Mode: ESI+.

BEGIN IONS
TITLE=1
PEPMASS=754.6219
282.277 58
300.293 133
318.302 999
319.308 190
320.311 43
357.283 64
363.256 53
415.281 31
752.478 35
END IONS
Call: C44H84NO8+; most likely C44H85NO9 as [M+H-H2O]+. No structure assigned. Elutes at 6.7 min.
Annotated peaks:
- 363.256 C22H35O4+
- 357.283 C24H37O2+
- 318.302 C18H40NO3+
- 300.293 C18H38NO2+
Candidates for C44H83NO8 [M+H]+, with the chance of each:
- CCCCCC=CCC=CCCCCCCCCCC(=O)NC(COC1OC(C)C(O)C(O)C1O)C(O)C(O)CCCCCCCCCCCCCC 15%
- other 85%

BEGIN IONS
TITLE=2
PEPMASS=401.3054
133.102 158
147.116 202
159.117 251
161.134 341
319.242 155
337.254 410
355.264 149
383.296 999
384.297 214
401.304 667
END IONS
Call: [M+H-2H2O]+ of C26H44O5; a weak lead is CCOC(=O)CCC(C)C1CCC2C3C(O)C(O)C4CC(O)CCC4(C)C3CCC12C or something close to it. Elutes at 6.6 min.
Annotated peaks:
- 401.304 C26H41O3+ precursor
- 383.296 C26H39O2+ loss of H2O
- 355.264 C24H35O2+ loss of C2H6O
- 337.254 C24H33O+ loss of C2H8O2
- 319.242 C24H31+ loss of C2H10O3
- 161.134 C12H17+
- 159.117 C12H15+
- 147.116 C11H15+
- 133.102 C10H13+
Candidates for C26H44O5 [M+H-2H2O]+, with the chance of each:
- CCOC(=O)CCC(C)C1CCC2C3C(O)C(O)C4CC(O)CCC4(C)C3CCC12C 40%
- other 60%

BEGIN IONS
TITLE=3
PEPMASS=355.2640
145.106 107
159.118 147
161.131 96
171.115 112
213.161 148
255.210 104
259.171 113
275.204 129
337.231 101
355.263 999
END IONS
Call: Ion formula C24H35O2+; adduct and structure open. A better scan would help confirm this. Elutes at 6.5 min.

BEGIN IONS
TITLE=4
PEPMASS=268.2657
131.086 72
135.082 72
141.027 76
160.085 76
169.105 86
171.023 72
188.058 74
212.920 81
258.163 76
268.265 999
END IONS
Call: Best ion formula, uncertain: C17H34NO+. A better scan would help confirm this. Elutes at 6.6 min.

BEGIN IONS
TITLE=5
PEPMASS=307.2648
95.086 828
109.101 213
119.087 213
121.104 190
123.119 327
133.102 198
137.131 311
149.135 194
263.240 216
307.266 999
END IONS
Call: Ion formula C20H35O2+; adduct and structure open. Elutes at 6.9 min.

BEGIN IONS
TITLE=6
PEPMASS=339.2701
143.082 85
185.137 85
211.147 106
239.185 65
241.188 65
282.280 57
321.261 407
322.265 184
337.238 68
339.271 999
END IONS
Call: Best ion formula, uncertain: C24H35O+. Elutes at 6.8 min.
Annotated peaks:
- 339.271 C24H35O+ precursor
- 321.261 C24H33+ loss of H2O
- 211.147 C16H19+

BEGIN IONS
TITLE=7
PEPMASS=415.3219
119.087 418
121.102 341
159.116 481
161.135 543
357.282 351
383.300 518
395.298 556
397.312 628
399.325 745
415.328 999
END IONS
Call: Ion formula C27H43O3+; adduct and structure open. Elutes at 6.7 min.
Annotated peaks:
- 397.312 C27H41O2+ loss of H2O
- 383.300 C26H39O2+ loss of CH4O
- 357.282 C24H37O2+ loss of C3H6O
- 161.135 C12H17+
- 159.116 C12H15+
- 121.102 C9H13+
- 119.087 C9H11+

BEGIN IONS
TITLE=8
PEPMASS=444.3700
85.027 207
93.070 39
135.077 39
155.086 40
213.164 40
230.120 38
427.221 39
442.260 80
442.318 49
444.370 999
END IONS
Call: Best ion formula, uncertain: C25H50NO5+. A better scan would help confirm this. Elutes at 6.7 min.

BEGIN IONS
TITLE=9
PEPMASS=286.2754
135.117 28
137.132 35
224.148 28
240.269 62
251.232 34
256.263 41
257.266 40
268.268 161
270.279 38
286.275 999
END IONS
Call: Best ion formula, uncertain: C17H36NO2+. Elutes at 6.9 min.

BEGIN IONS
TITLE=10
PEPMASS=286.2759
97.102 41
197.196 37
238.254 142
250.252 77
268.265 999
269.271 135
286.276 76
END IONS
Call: [M+H]+ of C17H35NO2; a weak lead is 1-aminoheptadec-3-ene-1,2-diol, CCCCCCCCCCCCCC=CC(O)C(N)O or something close to it. Elutes at 6.6 min.
Annotated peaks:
- 286.276 C17H36NO2+ precursor
- 268.265 C17H34NO+ loss of H2O
- 250.252 C17H32N+ loss of 2 H2O
- 238.254 C16H32N+ loss of CH4O2
- 97.102 C7H13+

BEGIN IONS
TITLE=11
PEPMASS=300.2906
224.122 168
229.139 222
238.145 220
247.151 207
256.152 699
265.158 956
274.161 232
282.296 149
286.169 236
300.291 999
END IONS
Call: Best ion formula, uncertain: C18H38NO2+. Some main peaks are unassigned, so the spectrum may be mixed. Elutes at 6.7 min.

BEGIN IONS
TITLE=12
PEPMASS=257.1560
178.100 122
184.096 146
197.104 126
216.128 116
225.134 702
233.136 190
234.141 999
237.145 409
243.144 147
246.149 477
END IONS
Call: Formula: undetermined. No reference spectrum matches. Elutes at 6.9 min.

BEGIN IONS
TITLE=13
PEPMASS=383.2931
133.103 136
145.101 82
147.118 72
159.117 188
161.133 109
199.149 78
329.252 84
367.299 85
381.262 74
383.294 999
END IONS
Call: Best ion formula, uncertain: C26H39O2+. A better scan would help confirm this. Elutes at 6.6 min.
Annotated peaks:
- 383.294 C26H39O2+ precursor
- 329.252 C22H33O2+ loss of C4H6
- 199.149 C15H19+
- 161.133 C12H17+
- 159.117 C12H15+
- 147.118 C11H15+
- 145.101 C11H13+
- 133.103 C10H13+

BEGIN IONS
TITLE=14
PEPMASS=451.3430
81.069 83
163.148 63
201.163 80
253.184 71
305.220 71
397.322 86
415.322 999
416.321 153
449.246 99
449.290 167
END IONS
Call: Best ion formula, uncertain: C27H47O5+. Elutes at 6.7 min.
Annotated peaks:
- 415.322 C27H43O3+ loss of 2 H2O
- 201.163 C15H21+
- 163.148 C12H19+
- 81.069 C6H9+

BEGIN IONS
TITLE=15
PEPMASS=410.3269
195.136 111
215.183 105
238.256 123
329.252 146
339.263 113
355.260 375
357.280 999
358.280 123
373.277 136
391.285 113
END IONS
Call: [M+NH4]+ of C24H40O4; a weak lead is ChenoDeoxyCholic acid, CC(CCC(=O)O)C1CCC2C3C(O)CC4CC(O)CCC4(C)C3CCC12C or something close to it. Elutes at 7.0 min.
Annotated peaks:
- 357.280 C24H37O2+ loss of 2 H2O + NH3
- 329.252 C22H33O2+ loss of C2H11NO2
- 238.256 C16H32N+
- 215.183 C16H23+
Candidates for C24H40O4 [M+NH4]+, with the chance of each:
- ChenoDeoxyCholic acid, CC(CCC(=O)O)C1CCC2C3C(O)CC4CC(O)CCC4(C)C3CCC12C 9%
- Hyodeoxycholic acid, CC(CCC(=O)O)C1CCC2C3CC(O)C4CC(O)CCC4(C)C3CCC12C 4%
- other 87%

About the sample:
Organism or sample type: Mus musculus
MS platform: maXis
Preparation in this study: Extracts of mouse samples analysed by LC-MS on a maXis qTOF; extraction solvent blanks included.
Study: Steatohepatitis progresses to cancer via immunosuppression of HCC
